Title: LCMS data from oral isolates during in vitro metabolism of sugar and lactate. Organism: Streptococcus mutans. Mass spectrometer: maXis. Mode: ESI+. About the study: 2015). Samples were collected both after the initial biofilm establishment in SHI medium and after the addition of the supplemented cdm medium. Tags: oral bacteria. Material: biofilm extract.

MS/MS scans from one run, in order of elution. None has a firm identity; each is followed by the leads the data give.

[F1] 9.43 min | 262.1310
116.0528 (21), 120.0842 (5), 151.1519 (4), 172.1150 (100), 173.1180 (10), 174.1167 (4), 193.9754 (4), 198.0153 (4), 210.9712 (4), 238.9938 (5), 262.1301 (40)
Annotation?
Tentative formulas, best first: C12H24NOS2+, score 0.16. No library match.

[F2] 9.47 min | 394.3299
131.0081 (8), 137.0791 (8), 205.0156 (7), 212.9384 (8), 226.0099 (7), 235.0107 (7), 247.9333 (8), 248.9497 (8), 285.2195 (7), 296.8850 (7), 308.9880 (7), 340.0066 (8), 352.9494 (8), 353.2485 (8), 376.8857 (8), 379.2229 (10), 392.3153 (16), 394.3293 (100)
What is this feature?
Tentative composition C22H45NNaO3+. This ion alone may not settle the call.

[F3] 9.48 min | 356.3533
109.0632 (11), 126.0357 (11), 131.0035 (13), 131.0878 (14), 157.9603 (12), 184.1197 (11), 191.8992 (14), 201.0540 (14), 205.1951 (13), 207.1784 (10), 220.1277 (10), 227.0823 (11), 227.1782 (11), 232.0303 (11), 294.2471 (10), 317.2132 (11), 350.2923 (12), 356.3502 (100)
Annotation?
Tentative composition C22H46NO2+. This scan alone may not settle the call. Much of the strong signal is not assigned to this ion.
